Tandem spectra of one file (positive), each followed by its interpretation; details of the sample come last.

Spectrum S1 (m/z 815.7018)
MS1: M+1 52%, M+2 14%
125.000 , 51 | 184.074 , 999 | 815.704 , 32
C47H96N2O6P+; most likely C47H95N2O6P as [M+H]+. No structure assigned. Likely class: Sphingolipids. Elutes at 581 s. Collision energy 35.
Fragment ions: m/z 125.000 C2H6O4P+ | m/z 184.074 C5H15NO4P+ | m/z 815.704 C47H96N2O6P+ (precursor)

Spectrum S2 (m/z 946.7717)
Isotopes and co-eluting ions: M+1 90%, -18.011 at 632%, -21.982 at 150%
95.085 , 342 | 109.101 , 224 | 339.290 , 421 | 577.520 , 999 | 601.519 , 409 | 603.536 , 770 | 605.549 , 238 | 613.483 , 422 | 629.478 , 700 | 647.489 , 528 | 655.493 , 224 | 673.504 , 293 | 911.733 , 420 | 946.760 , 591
Tentative composition C57H104NO9+. Elutes at 581 s. Collision energy 35.
Fragment ions: m/z 95.085 C7H11+ | m/z 109.101 C8H13+ | m/z 339.290 C21H39O3+ | m/z 577.520 C37H69O4+ | m/z 601.519 C39H69O4+ | m/z 603.536 C39H71O4+ | m/z 605.549 C39H73O4+ | m/z 613.483 C39H65O5+ | m/z 629.478 C39H65O6+ | m/z 647.489 C39H67O7+ | m/z 673.504 C41H69O7+ | m/z 911.733 C57H99O8+ (loss of H2O + NH3) | m/z 946.760 C57H104NO9+ (precursor)

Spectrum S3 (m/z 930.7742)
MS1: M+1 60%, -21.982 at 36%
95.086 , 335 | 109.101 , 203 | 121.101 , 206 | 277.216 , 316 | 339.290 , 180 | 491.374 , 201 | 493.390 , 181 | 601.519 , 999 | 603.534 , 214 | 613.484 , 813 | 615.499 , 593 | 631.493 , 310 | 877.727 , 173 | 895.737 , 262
Tentative composition C57H104NO8+. Elutes at 582 s. Collision energy 35.
Fragment ions: m/z 95.086 C7H11+ | m/z 109.101 C8H13+ | m/z 277.216 C18H29O2+ | m/z 339.290 C21H39O3+ | m/z 491.374 C30H51O5+ | m/z 493.390 C30H53O5+ | m/z 601.519 C39H69O4+ | m/z 603.534 C39H71O4+ | m/z 613.484 C39H65O5+ | m/z 615.499 C39H67O5+ | m/z 631.493 C39H67O6+ | m/z 877.727 C57H97O6+ (loss of 2 H2O + NH3) | m/z 895.737 C57H99O7+ (loss of H2O + NH3)

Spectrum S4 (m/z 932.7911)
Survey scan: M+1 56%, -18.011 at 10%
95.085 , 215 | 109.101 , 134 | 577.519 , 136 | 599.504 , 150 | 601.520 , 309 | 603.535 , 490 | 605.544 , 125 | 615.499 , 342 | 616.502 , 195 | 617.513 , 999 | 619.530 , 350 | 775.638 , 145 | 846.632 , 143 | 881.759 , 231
C57H106NO8+; most likely C57H102O8 as [M+NH4]+. No structure assigned. Likely class: Glycerolipids. Elutes at 582 s. Collision energy 35.
Fragment ions: m/z 95.085 C7H11+ | m/z 109.101 C8H13+ | m/z 577.519 C37H69O4+ | m/z 599.504 C39H67O4+ | m/z 601.520 C39H69O4+ | m/z 603.535 C39H71O4+ | m/z 615.499 C39H67O5+ | m/z 617.513 C39H69O5+ | m/z 619.530 C39H71O5+

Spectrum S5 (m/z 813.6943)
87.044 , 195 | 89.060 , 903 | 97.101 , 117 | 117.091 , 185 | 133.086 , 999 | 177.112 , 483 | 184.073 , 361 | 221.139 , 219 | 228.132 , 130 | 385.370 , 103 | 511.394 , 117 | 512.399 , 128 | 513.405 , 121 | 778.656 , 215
By mass alone: 117.091 C6H13O2+, 97.101 C7H13+, 89.060 C4H9O2+, 87.044 C4H7O2+. Formula: undetermined. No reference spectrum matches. The spectrum may be mixed. Elutes at 582 s. Collision energy 35.

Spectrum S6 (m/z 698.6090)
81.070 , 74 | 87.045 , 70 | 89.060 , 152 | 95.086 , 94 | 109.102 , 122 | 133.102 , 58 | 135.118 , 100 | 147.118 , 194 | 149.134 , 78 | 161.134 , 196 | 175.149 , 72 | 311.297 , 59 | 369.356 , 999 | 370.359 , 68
Tentative composition C45H80NO4+. A better scan would help confirm this. Some main peaks are unassigned, so the spectrum may be mixed. Elutes at 583 s. Collision energy 35.

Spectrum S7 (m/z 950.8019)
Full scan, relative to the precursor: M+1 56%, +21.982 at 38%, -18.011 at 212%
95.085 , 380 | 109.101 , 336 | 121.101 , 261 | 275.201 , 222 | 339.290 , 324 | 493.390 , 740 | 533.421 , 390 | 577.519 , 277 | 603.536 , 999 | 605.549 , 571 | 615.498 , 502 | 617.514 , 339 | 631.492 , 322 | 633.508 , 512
By mass alone: 109.101 C8H13+, 95.085 C7H11+. Formula: undetermined. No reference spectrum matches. Elutes at 583 s. Collision energy 35.

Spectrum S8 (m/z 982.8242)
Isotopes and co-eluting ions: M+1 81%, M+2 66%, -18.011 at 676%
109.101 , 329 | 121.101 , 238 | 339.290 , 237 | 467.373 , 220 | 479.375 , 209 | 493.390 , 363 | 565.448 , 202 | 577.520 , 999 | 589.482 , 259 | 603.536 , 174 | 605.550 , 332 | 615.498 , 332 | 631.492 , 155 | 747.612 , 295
By mass alone: 109.101 C8H13+. Formula: undetermined. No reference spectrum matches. Elutes at 583 s. Collision energy 35.

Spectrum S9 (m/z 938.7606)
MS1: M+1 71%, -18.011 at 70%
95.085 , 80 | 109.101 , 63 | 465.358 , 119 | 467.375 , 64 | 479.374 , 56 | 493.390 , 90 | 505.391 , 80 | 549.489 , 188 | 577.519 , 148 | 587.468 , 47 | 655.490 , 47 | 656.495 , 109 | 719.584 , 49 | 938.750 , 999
By mass alone: 109.101 C8H13+, 95.085 C7H11+. Formula: undetermined. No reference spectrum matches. Elutes at 584 s. Collision energy 35.

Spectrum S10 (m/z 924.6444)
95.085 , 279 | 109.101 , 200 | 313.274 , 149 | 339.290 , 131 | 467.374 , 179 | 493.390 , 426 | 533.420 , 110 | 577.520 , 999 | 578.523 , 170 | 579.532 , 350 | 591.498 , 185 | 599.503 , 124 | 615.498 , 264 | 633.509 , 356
By mass alone: 109.101 C8H13+, 95.085 C7H11+. Formula: undetermined. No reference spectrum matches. The spectrum may be mixed. Elutes at 584 s. Collision energy 35.

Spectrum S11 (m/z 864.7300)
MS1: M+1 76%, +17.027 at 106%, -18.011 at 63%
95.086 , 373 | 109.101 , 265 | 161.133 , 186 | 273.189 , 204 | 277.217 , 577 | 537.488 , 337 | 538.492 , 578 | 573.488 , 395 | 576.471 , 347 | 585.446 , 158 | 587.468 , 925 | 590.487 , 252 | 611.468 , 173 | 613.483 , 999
By mass alone: 161.133 C12H17+, 109.101 C8H13+, 95.086 C7H11+. Formula: undetermined. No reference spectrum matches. Elutes at 584 s. Collision energy 35.

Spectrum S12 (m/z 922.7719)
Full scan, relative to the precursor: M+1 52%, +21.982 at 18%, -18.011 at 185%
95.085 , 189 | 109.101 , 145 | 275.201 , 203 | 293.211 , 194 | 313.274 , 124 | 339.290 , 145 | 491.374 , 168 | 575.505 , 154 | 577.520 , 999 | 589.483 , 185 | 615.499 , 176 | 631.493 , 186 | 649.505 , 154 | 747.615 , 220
C55H104NO9+; most likely C55H100O9 as [M+NH4]+. No structure assigned. Likely class: Glycerolipids. Elutes at 584 s. Collision energy 35.
Fragment ions: m/z 95.085 C7H11+ | m/z 109.101 C8H13+ | m/z 275.201 C18H27O2+ | m/z 293.211 C18H29O3+ | m/z 313.274 C19H37O3+ | m/z 339.290 C21H39O3+ | m/z 491.374 C30H51O5+ | m/z 575.505 C37H67O4+ | m/z 577.520 C37H69O4+ | m/z 589.483 C37H65O5+ | m/z 649.505 C39H69O7+ | m/z 747.615 C46H83O7+

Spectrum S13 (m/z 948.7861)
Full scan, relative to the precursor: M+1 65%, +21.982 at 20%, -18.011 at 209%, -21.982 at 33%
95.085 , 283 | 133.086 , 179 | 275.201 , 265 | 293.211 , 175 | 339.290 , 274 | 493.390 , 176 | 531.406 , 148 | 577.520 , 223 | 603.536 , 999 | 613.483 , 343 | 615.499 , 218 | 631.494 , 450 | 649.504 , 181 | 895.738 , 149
Tentative composition C57H106NO9+. Elutes at 584 s. Collision energy 35.
Fragment ions: m/z 95.085 C7H11+ | m/z 275.201 C18H27O2+ | m/z 293.211 C18H29O3+ | m/z 339.290 C21H39O3+ | m/z 493.390 C30H53O5+ | m/z 531.406 C33H55O5+ | m/z 577.520 C37H69O4+ | m/z 603.536 C39H71O4+ | m/z 615.499 C39H67O5+ | m/z 631.494 C39H67O6+ | m/z 649.504 C39H69O7+ | m/z 895.738 C57H99O7+ (loss of 2 H2O + NH3)

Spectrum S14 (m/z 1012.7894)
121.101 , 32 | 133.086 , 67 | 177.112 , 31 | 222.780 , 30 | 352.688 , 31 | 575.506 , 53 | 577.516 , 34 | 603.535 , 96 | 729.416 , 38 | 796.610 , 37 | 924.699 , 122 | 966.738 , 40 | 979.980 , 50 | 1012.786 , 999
Formula: undetermined. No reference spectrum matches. The spectrum may be mixed. Elutes at 584 s. Collision energy 35.

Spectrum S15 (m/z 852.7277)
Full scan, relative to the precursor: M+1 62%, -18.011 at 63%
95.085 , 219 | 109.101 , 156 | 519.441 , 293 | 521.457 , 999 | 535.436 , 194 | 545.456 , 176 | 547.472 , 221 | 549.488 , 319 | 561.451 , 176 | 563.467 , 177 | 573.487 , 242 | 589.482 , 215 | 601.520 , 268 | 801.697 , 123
C51H98NO8+; most likely C51H94O8 as [M+NH4]+. No structure assigned. Elutes at 585 s. Collision energy 35.
Fragment ions: m/z 95.085 C7H11+ | m/z 109.101 C8H13+ | m/z 519.441 C33H59O4+ | m/z 521.457 C33H61O4+ | m/z 535.436 C33H59O5+ | m/z 547.472 C35H63O4+ | m/z 549.488 C35H65O4+ | m/z 563.467 C35H63O5+

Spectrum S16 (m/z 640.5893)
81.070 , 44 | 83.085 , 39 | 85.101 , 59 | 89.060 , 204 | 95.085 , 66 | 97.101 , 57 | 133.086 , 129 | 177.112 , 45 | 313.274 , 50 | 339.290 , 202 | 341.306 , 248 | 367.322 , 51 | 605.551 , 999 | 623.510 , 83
C39H78NO5+; most likely C39H74O5 as [M+NH4]+. No structure assigned. Likely class: Glycerolipids. The spectrum may be mixed. Elutes at 585 s. Collision energy 35.
Fragment ions: m/z 81.070 C6H9+ | m/z 85.101 C6H13+ | m/z 95.085 C7H11+ | m/z 97.101 C7H13+ | m/z 313.274 C19H37O3+ | m/z 339.290 C21H39O3+ | m/z 341.306 C21H41O3+ | m/z 367.322 C23H43O3+ | m/z 605.551 C39H73O4+ (loss of H2O + NH3)

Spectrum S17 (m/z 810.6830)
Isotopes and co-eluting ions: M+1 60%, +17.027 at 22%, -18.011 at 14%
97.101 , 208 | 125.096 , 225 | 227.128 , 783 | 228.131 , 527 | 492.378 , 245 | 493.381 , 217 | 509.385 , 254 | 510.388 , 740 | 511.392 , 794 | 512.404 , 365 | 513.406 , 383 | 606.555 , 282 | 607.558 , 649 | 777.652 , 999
Tentative composition C48H92NO8+. Elutes at 585 s. Collision energy 35.

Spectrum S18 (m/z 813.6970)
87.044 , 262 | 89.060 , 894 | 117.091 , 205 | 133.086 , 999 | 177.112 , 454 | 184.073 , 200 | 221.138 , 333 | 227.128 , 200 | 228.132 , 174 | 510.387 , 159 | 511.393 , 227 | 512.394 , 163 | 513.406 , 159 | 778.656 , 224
Tentative composition C47H93N2O8+. This ion alone may not settle the call. The spectrum may be mixed. Elutes at 586 s. Collision energy 35.
Fragment ions: m/z 87.044 C4H7O2+ | m/z 117.091 C6H13O2+ | m/z 184.073 C9H12O4+• | m/z 227.128 C12H19O4+ | m/z 511.393 C25H55N2O8+ | m/z 512.394 C29H54NO6+ | m/z 778.656 C47H88NO7+ (loss of H2O + NH3)

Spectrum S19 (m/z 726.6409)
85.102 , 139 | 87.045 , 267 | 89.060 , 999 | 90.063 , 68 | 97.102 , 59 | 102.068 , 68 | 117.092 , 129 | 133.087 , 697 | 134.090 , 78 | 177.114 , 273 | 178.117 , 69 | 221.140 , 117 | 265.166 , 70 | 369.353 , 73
By mass alone: 97.102 C7H13+, 89.060 C4H9O2+, 87.045 C4H7O2+, 85.102 C6H13+. Formula: undetermined. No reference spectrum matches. The spectrum may be mixed. Elutes at 586 s. Collision energy 35.

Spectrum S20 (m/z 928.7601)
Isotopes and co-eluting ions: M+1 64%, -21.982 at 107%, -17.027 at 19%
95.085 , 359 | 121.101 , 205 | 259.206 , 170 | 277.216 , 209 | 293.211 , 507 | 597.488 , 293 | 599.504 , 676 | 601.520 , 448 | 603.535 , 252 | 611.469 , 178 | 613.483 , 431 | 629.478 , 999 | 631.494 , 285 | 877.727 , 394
C57H102NO8+; most likely C57H98O8 as [M+NH4]+. No structure assigned. Likely class: Glycerolipids. Elutes at 586 s. Collision energy 35.
Fragment ions: m/z 95.085 C7H11+ | m/z 259.206 C18H27O+ | m/z 277.216 C18H29O2+ | m/z 293.211 C18H29O3+ | m/z 597.488 C39H65O4+ | m/z 599.504 C39H67O4+ | m/z 601.520 C39H69O4+ | m/z 603.535 C39H71O4+ | m/z 611.469 C39H63O5+ | m/z 613.483 C39H65O5+ | m/z 629.478 C39H65O6+ | m/z 631.494 C39H67O6+

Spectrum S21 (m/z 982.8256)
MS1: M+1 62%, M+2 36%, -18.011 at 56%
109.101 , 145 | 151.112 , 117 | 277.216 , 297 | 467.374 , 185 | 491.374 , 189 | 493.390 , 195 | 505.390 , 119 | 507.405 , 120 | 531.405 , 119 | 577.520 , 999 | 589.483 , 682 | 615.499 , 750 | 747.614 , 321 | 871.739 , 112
By mass alone: 151.112 C10H15O+, 109.101 C8H13+. Formula: undetermined. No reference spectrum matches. Elutes at 586 s. Collision energy 35.

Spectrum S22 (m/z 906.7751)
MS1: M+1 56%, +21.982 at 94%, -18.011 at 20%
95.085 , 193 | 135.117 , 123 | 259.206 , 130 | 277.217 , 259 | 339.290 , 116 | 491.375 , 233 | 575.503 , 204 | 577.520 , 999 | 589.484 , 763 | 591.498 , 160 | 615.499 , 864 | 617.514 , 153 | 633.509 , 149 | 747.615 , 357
Tentative composition C55H104NO8+. Elutes at 587 s. Collision energy 35.
Fragment ions: m/z 95.085 C7H11+ | m/z 259.206 C18H27O+ | m/z 277.217 C18H29O2+ | m/z 339.290 C21H39O3+ | m/z 491.375 C30H51O5+ | m/z 575.503 C37H67O4+ | m/z 577.520 C37H69O4+ | m/z 589.484 C37H65O5+ | m/z 591.498 C37H67O5+ | m/z 617.514 C39H69O5+ | m/z 633.509 C39H69O6+ | m/z 747.615 C46H83O7+

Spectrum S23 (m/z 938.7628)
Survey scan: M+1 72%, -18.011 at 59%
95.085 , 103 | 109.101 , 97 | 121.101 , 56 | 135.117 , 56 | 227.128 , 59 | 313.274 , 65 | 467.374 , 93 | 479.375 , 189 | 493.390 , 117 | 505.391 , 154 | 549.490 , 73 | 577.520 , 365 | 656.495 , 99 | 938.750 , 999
By mass alone: 109.101 C8H13+, 95.085 C7H11+. Formula: undetermined. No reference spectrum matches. Elutes at 587 s. Collision energy 35.

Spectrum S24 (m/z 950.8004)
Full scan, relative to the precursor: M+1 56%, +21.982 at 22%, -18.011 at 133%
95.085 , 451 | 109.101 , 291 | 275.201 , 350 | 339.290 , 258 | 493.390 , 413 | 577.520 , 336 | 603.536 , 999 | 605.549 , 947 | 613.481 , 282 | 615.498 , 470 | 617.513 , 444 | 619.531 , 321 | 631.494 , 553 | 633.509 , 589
By mass alone: 109.101 C8H13+, 95.085 C7H11+. Formula: undetermined. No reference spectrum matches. Elutes at 588 s. Collision energy 35.

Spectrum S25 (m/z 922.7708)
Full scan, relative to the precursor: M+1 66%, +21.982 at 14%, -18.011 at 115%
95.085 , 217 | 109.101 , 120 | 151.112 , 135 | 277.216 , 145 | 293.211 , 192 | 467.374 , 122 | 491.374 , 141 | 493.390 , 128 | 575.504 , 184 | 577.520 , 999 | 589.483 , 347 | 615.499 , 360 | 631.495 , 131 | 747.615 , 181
C55H104NO9+; most likely C55H100O9 as [M+NH4]+. No structure assigned. Likely class: Glycerolipids. Elutes at 588 s. Collision energy 35.
Fragment ions: m/z 95.085 C7H11+ | m/z 109.101 C8H13+ | m/z 151.112 C10H15O+ | m/z 277.216 C18H29O2+ | m/z 293.211 C18H29O3+ | m/z 467.374 C28H51O5+ | m/z 491.374 C30H51O5+ | m/z 493.390 C30H53O5+ | m/z 575.504 C37H67O4+ | m/z 577.520 C37H69O4+ | m/z 589.483 C37H65O5+ | m/z 747.615 C46H83O7+

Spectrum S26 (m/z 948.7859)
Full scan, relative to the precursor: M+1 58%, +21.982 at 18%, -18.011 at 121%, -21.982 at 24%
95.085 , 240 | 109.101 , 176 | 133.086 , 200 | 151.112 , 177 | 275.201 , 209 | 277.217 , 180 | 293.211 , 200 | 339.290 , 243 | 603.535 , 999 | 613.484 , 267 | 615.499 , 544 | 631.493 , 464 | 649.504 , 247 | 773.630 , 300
Tentative composition C57H106NO9+. Elutes at 588 s. Collision energy 35.
Fragment ions: m/z 95.085 C7H11+ | m/z 109.101 C8H13+ | m/z 151.112 C10H15O+ | m/z 275.201 C18H27O2+ | m/z 277.217 C18H29O2+ | m/z 293.211 C18H29O3+ | m/z 339.290 C21H39O3+ | m/z 603.535 C39H71O4+ | m/z 615.499 C39H67O5+ | m/z 631.493 C39H67O6+ | m/z 649.504 C39H69O7+ | m/z 773.630 C48H85O7+

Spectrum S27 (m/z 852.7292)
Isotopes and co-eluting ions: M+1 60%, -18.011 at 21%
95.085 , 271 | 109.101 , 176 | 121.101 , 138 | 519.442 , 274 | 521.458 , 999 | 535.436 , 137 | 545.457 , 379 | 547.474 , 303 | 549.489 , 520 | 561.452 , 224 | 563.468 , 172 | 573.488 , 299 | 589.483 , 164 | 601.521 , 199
C51H98NO8+; most likely C51H94O8 as [M+NH4]+. No structure assigned. Elutes at 588 s. Collision energy 35.
Fragment ions: m/z 95.085 C7H11+ | m/z 109.101 C8H13+ | m/z 519.442 C33H59O4+ | m/z 521.458 C33H61O4+ | m/z 535.436 C33H59O5+ | m/z 547.474 C35H63O4+ | m/z 549.489 C35H65O4+ | m/z 563.468 C35H63O5+

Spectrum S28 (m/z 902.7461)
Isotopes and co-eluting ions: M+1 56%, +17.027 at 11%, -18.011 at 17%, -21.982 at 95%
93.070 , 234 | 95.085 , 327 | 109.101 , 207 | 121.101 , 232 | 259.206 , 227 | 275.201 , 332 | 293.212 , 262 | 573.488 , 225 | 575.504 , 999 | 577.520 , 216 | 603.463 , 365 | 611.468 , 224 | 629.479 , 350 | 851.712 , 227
Tentative composition C55H100NO8+. Elutes at 588 s. Collision energy 35.
Fragment ions: m/z 93.070 C7H9+ | m/z 95.085 C7H11+ | m/z 109.101 C8H13+ | m/z 259.206 C18H27O+ | m/z 275.201 C18H27O2+ | m/z 293.212 C18H29O3+ | m/z 573.488 C37H65O4+ | m/z 575.504 C37H67O4+ | m/z 577.520 C37H69O4+ | m/z 603.463 C37H63O6+ | m/z 629.479 C39H65O6+

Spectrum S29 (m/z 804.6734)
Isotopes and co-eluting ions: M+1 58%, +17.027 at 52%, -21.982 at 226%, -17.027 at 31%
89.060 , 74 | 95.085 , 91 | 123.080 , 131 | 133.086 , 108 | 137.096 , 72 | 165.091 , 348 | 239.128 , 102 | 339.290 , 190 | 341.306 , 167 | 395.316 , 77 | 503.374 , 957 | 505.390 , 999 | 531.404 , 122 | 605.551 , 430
Tentative composition C49H90NO7+. Elutes at 589 s. Collision energy 35.
Fragment ions: m/z 95.085 C7H11+ | m/z 123.080 C8H11O+ | m/z 137.096 C9H13O+ | m/z 165.091 C10H13O2+ | m/z 239.128 C13H19O4+ | m/z 339.290 C21H39O3+ | m/z 341.306 C21H41O3+ | m/z 395.316 C24H43O4+ | m/z 503.374 C31H51O5+ | m/z 505.390 C31H53O5+ | m/z 531.404 C33H55O5+ | m/z 605.551 C39H73O4+

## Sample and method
Species: Homo sapiens
MS platform: Obitrap ID-X Tribrid
This injection: method: reversed-phase C18, positive ESI, lipidomics; decomposition stage: Fresh; clinical group: deceased body donor; time: 2-10 days (fresh, pre-placement); material: tibial bone
Study: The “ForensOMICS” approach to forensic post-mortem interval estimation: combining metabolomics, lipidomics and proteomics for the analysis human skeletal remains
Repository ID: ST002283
